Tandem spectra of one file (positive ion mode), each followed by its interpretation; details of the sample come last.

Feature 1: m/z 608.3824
591.3553:100[C26H55O14+ loss of NH3] 608.3822:61[C26H58NO14+ (precursor)] 592.3605:30 593.3551:9 547.3242:7 309.1908:7[C14H29O7+ from *CCOCCOCCOCCOCCOCCOCCO] 133.0849:7[C6H13O3+ from *CCOCCOCCO] 327.2004:4[C14H31O8+ from *OCCOCCOCCOCCOCCOCCOCCO]
Annotation: [M+NH4]+ of C26H54O14, probably HO-PEG13-OH, OCCOCCOCCOCCOCCOCCOCCOCCOCCOCCOCCOCCOCCO. Confidence 0.75. Retention 342 s.
Ranked candidates for C26H54O14 [M+NH4]+: HO-PEG13-OH, OCCOCCOCCOCCOCCOCCOCCOCCOCCOCCOCCOCCOCCO 0.75; something else 0.25

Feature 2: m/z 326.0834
326.0830:100[C18H14ClFN3+ (precursor)] 291.1146:11 290.1030:3 292.1224:2 129.0528:2 249.0762:2 258.0409:1 283.0422:1[C16H9ClFN2+ loss of C2H5N] 102.0479:1 284.0474:1 289.0523:1 285.0544:1 308.0521:1 263.0938:1
Annotation: Tentatively Midazolam, Cc1ncc2n1-c1ccc(Cl)cc1C(c1ccccc1F)=NC2 (C18H13ClFN3, [M+H]+). Likely class: Benzodiazepines. Confidence 0.61. Retention 439 s.
Ranked candidates for C18H13ClFN3 [M+H]+: Midazolam, Cc1ncc2n1-c1ccc(Cl)cc1C(c1ccccc1F)=NC2 0.61; Cc1cc2n(n1)-c1ccc(Cl)cc1C(c1ccccc1F)=NC2 (in silico) 0.04; something else 0.35

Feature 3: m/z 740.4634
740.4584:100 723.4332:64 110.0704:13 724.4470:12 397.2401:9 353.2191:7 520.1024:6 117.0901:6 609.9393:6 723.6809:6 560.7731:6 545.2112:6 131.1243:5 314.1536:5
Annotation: Losses from the precursor: NH3 to 723.4332. Candidate ion formulas, none certain: C38H66N3O11+ (62% of fragment height). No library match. Retention 388 s.

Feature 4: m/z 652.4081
635.3800:100[C28H59O15+ loss of NH3] 652.4092:73[C28H62NO15+ (precursor)] 636.3888:23 353.2130:8 637.3929:7 309.1870:5 133.0872:5 397.2350:5 441.2678:5 591.3536:4[C26H55O14+ from *OCCOCCOCCOCCOCCOCCOCCOCCOCCOCCOCCOCCOCCO]
Annotation: [M+NH4]+ of C28H58O15, probably HO-PEG14-OH, OCCOCCOCCOCCOCCOCCOCCOCCOCCOCCOCCOCCOCCOCCO. Confidence 0.76. Retention 360 s.
Ranked candidates for C28H58O15 [M+NH4]+: HO-PEG14-OH, OCCOCCOCCOCCOCCOCCOCCOCCOCCOCCOCCOCCOCCOCCO 0.76; something else 0.24

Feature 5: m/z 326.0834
326.0832:100[C18H14ClFN3+ (precursor)] 291.1140:10 290.0916:2 292.1193:2 285.0588:2[C16H11ClFN2+ loss of C2H3N] 289.0490:2 249.0817:2[C16H10FN2+ loss of C2H4ClN] 102.0424:1 129.0569:1 284.0569:1 309.0522:1 258.0478:1[C15H10ClFN+ loss of C3H4N2] 283.0465:1 250.0827:1
Annotation: Tentatively Midazolam, Cc1ncc2n1-c1ccc(Cl)cc1C(c1ccccc1F)=NC2 (C18H13ClFN3, [M+H]+). Confidence 0.60. Retention 438 s.
Ranked candidates for C18H13ClFN3 [M+H]+: Midazolam, Cc1ncc2n1-c1ccc(Cl)cc1C(c1ccccc1F)=NC2 0.60; Cc1cc2n(n1)-c1ccc(Cl)cc1C(c1ccccc1F)=NC2 (in silico) 0.04; something else 0.36

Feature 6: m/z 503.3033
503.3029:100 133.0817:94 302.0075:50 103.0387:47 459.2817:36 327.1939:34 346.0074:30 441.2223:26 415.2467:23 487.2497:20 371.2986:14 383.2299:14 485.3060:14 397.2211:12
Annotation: Ion formula C22H47O12+; adduct and structure open. A better scan would help confirm this. Much of the strong signal is not assigned to this ion. Retention 309 s.

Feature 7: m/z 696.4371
696.4380:100[C30H66NO16+ (precursor)] 679.4111:86[C30H63O16+ loss of NH3] 680.4130:29 681.4146:12 309.1866:7 397.2381:7 353.2081:6[C23H29O3+] 591.3485:5 327.1940:5[C21H27O3+] 415.2451:4 574.3616:4 311.1955:4
Annotation: Tentatively HO-PEG15-OH, OCCOCCOCCOCCOCCOCCOCCOCCOCCOCCOCCOCCOCCOCCOCCO (C30H62O16, [M+NH4]+). Confidence 0.53. Retention 371 s.
Ranked candidates for C30H62O16 [M+NH4]+: HO-PEG15-OH, OCCOCCOCCOCCOCCOCCOCCOCCOCCOCCOCCOCCOCCOCCOCCO 0.53; something else 0.47

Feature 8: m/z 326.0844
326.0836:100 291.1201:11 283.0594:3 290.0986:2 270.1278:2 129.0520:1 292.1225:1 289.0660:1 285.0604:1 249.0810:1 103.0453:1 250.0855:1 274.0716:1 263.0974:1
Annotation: Ion formula C18H14ClFN3+; adduct and structure open. Retention 430 s.

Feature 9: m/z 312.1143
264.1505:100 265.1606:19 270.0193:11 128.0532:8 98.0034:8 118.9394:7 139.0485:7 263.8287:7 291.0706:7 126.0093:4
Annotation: Candidate ion formulas, none certain: C17H18N3OS+ (36% of fragment height). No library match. Retention 321 s.

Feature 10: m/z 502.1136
326.0817:100 502.1144:58[C24H22ClFN3O6+ (precursor)] 291.1157:34 328.0798:29[C17H14NO6+] 327.0850:20 290.1049:6 292.1179:6 329.0776:6 285.0609:6
Annotation: Tentatively Cc1n2c(c[n+]1C1OC(C(=O)[O-])C(O)C(O)C1O)CN=C(c1ccccc1F)c1cc(Cl)ccc1-2 (C24H21ClFN3O6, [M+H]+). Confidence 0.68. Retention 390 s.
Ranked candidates for C24H21ClFN3O6 [M+H]+: Cc1n2c(c[n+]1C1OC(C(=O)[O-])C(O)C(O)C1O)CN=C(c1ccccc1F)c1cc(Cl)ccc1-2 0.68; something else 0.32

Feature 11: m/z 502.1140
326.0852:100[C18H14ClFN3+] 502.1160:75[C24H22ClFN3O6+ (precursor)] 291.1149:46 328.0767:42 327.0883:24 309.0511:15 292.1101:9 353.8195:7 372.8979:7 317.0193:7 342.8640:6 426.9914:6 431.9901:6 125.1083:6[C7H13N2+]
Annotation: Tentatively Cc1n2c(c[n+]1C1OC(C(=O)[O-])C(O)C(O)C1O)CN=C(c1ccccc1F)c1cc(Cl)ccc1-2 (C24H21ClFN3O6, [M+H]+). Likely class: Benzodiazepines. Confidence 0.63. Retention 402 s.
Ranked candidates for C24H21ClFN3O6 [M+H]+: Cc1n2c(c[n+]1C1OC(C(=O)[O-])C(O)C(O)C1O)CN=C(c1ccccc1F)c1cc(Cl)ccc1-2 0.63; something else 0.37

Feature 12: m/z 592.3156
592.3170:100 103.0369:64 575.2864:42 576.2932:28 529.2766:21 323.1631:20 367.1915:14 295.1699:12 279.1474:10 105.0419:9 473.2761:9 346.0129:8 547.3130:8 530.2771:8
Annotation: Losses from the precursor: NH3 to 575.2864. Candidate ion formulas, none certain: C37H42N3O4+ (85% of fragment height); C30H46N3O9+ (85% of fragment height). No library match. Retention 336 s.

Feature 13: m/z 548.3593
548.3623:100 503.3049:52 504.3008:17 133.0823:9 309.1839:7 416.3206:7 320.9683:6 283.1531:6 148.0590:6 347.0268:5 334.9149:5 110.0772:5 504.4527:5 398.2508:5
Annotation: Losses from the precursor: C2H7N to 503.3049, C5H8O4 to 416.3206. No confident formula. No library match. Retention 310 s.

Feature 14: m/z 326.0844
326.0839:100[C18H14ClFN3+ (precursor)] 291.1142:11 290.1008:4 285.0523:2 292.1197:2 289.0515:2 129.0488:1 283.0467:1 249.0812:1[C16H10FN2+ loss of C2H4ClN] 102.0429:1 250.0829:1 284.0579:1 299.0675:1 276.0895:1[C17H11FN3+ loss of CH3Cl]
Annotation: Tentatively Midazolam, Cc1ncc2n1-c1ccc(Cl)cc1C(c1ccccc1F)=NC2 (C18H13ClFN3, [M+H]+). A better scan would help confirm this. Confidence 0.58. Retention 437 s.
Ranked candidates for C18H13ClFN3 [M+H]+: Midazolam, Cc1ncc2n1-c1ccc(Cl)cc1C(c1ccccc1F)=NC2 0.58; something else 0.42

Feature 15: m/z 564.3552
547.3293:100[C24H51O13+ loss of NH3] 564.3530:30[C24H54NO13+ (precursor)] 548.3333:22 133.0839:11[C6H13O3+ from *CCOCCOCCO] 459.2763:6[C20H43O11+ from *OCCOCCOCCOCCOCCOCCOCCOCCOCCOCCO] 353.2108:5 503.3102:5 309.1873:5[C14H29O7+ from *CCOCCOCCOCCOCCOCCOCCO] 549.3383:5
Annotation: [M+NH4]+ of C24H50O13, probably dodecaethylene glycol, OCCOCCOCCOCCOCCOCCOCCOCCOCCOCCOCCOCCO. Confidence 0.80. Retention 327 s.
Ranked candidates for C24H50O13 [M+NH4]+: dodecaethylene glycol, OCCOCCOCCOCCOCCOCCOCCOCCOCCOCCOCCOCCO 0.80; something else 0.20

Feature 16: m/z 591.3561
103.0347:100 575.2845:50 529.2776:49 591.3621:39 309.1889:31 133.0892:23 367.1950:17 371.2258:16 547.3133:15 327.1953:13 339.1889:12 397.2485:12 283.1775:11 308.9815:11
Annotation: Ion formula probably C26H55O14+. A better scan would help confirm this. Much of the strong signal is not assigned to this ion. Retention 342 s.

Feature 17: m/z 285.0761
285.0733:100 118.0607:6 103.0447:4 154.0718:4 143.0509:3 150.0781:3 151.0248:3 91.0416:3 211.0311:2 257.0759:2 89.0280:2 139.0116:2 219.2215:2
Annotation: No confident formula. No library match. Retention 339 s.

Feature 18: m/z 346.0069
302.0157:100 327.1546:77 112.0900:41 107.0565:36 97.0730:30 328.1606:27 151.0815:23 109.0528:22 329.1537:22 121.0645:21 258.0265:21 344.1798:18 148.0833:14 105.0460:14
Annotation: Losses from the precursor: CO2 to 302.0157. No confident formula. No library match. Retention 343 s.

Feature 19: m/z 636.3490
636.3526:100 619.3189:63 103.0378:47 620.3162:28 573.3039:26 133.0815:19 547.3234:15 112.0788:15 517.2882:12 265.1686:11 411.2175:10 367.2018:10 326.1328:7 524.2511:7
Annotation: Losses from the precursor: NH3 to 619.3189. Low-mass fragments fit 103.0378 C4H7O3+. No confident formula. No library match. Retention 358 s.

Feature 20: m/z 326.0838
326.0828:100[C18H14ClFN3+ (precursor)] 291.1138:10 290.1048:3[C18H13FN3+ loss of HCl] 292.1163:2 102.0425:2 289.0493:2 285.0538:2 284.0464:1 249.0816:1[C16H10FN2+ loss of C2H4ClN] 129.0555:1 255.0685:1[C15H12ClN2+ loss of C3H2FN] 309.0613:1 128.0481:1[C9H6N+] 271.0947:1
Annotation: Tentatively Midazolam, Cc1ncc2n1-c1ccc(Cl)cc1C(c1ccccc1F)=NC2 (C18H13ClFN3, [M+H]+). Likely class: Benzodiazepines. Confidence 0.60. Retention 433 s.
Ranked candidates for C18H13ClFN3 [M+H]+: Midazolam, Cc1ncc2n1-c1ccc(Cl)cc1C(c1ccccc1F)=NC2 0.60; Cc1cc2n(n1)-c1ccc(Cl)cc1C(c1ccccc1F)=NC2 (in silico) 0.04; something else 0.36

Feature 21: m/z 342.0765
342.0786:100[C18H14ClFN3O+ (precursor)] 324.0671:58[C18H12ClFN3+ loss of H2O] 326.0664:11 325.0730:10 296.0554:10[C16H11ClN3O+ loss of C2H3F] 297.0592:5[C17H11ClFN2+ loss of CH3NO] 288.0918:4[C18H11FN3+ loss of H3ClO] 261.0786:4 277.0571:3 304.0612:3 298.0637:3 284.0597:3[C15H11ClN3O+ loss of C3H3F] 141.0564:3 109.0534:3
Annotation: Tentatively alpha-Hydroxymidazolam, OCc1ncc2n1-c1ccc(Cl)cc1C(c1ccccc1F)=NC2 (C18H13ClFN3O, [M+H]+). Likely class: Benzodiazepines. A better scan would help confirm this. Confidence 0.57. Retention 424 s.
Ranked candidates for C18H13ClFN3O [M+H]+: alpha-Hydroxymidazolam, OCc1ncc2n1-c1ccc(Cl)cc1C(c1ccccc1F)=NC2 0.57; 4-hydroxymidazolam, Cc1ncc2n1-c1ccc(Cl)cc1C(c1ccccc1F)=NC2O 0.10; something else 0.33

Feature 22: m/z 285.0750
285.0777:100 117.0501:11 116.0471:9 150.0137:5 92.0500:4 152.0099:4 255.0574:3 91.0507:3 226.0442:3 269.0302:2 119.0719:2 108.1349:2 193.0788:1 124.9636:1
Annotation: Low-mass fragments fit 92.0500 C6H6N+. No confident formula. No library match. Retention 426 s.

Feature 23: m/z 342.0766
297.0604:100[C17H11ClFN2+ loss of CH3NO] 270.0610:53 262.0992:53 299.0595:52 314.1005:48 326.0503:48[C17H10ClFN3O+ loss of CH4] 324.0709:31[C18H12ClFN3+ loss of H2O] 325.0624:28 97.0685:26 112.1128:23 304.3661:23 253.0791:22[C17H14Cl+ loss of CFN3O] 315.0757:22 307.1237:20
Annotation: Likely formula C18H13ClFN3O ([M+H]+, ion C18H14ClFN3O+). A better scan would help confirm this. Confidence 0.83. Retention 387 s.
Ranked candidates for C18H13ClFN3O [M+H]+: alpha-Hydroxymidazolam, OCc1ncc2n1-c1ccc(Cl)cc1C(c1ccccc1F)=NC2 0.20; 4-hydroxymidazolam, Cc1ncc2n1-c1ccc(Cl)cc1C(c1ccccc1F)=NC2O 0.17; something else 0.63

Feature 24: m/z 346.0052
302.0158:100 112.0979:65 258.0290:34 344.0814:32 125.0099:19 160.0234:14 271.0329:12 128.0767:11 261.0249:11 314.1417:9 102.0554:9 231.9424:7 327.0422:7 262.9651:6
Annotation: Losses from the precursor: CO2 to 302.0158. Low-mass fragments fit 102.0554 C4H8NO2+. No confident formula. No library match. Retention 394 s.

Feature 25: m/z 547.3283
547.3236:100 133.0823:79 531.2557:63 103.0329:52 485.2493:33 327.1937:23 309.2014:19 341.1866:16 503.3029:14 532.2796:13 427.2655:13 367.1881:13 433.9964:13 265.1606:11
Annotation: No confident formula. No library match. Retention 327 s.

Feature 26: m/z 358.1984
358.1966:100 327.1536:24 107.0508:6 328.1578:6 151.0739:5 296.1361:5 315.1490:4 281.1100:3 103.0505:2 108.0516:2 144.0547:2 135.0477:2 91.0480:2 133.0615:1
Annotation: Ion formula probably C21H28NO4+. Retention 334 s.

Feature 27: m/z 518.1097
518.1092:100[C24H22ClFN3O7+ (precursor)] 324.0668:70 342.0773:25 326.0640:19 325.0702:12 297.0569:12 344.0757:7 296.0508:7 343.0810:5 168.0690:5[C5H12ClFN3+] 289.0993:5 304.0603:4 299.0550:3 298.0533:3[C16H10ClFN3+]
Annotation: Tentatively 1-hydroxymidazolam beta-glucuronide, O=C(O)C1OC(OCc2ncc3n2-c2ccc(Cl)cc2C(c2ccccc2F)=NC3)C(O)C(O)C1O or a related isomer (C24H21ClFN3O7, [M+H]+). Confidence 0.66. Retention 384 s.
Ranked candidates for C24H21ClFN3O7 [M+H]+: 1-hydroxymidazolam beta-glucuronide, O=C(O)C1OC(OCc2ncc3n2-c2ccc(Cl)cc2C(c2ccccc2F)=NC3)C(O)C(O)C1O 0.66; 4-hydroxymidazolam beta-glucuronide, Cc1ncc2n1-c1ccc(Cl)cc1C(c1ccccc1F)=NC2OC1OC(C(=O)O)C(O)C(O)C1O 0.05; something else 0.29

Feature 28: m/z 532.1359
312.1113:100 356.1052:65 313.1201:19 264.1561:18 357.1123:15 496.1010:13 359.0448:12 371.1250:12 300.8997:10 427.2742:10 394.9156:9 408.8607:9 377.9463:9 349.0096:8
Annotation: Losses from the precursor: C6H8O6 to 356.1052. Candidate ion formulas, none certain: C32H22NO7+ (53% of fragment height). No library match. Retention 411 s.

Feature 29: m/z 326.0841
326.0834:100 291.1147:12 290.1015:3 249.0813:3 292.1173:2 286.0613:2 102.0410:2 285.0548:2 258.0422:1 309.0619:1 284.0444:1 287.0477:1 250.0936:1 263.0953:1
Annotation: Ion formula C18H14ClFN3+; adduct and structure open. A better scan would help confirm this. Retention 440 s.

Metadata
Source: Homo sapiens
Acquired on: micrOTOF-Q II
Sample metadata: method: reverse phase C18, ESI positive, micrOTOF-Q II; extract: acetonitrile-methanol (1:1); material: blood; clinical group: COVID-19 (SARS-CoV-2), hospitalized
Project: Randomized clinical trial for the treatment of moderate to severe cases of the disease caused by the new coronavirus-2019 with chloroquine and placebo versus chloroquine and colchicine
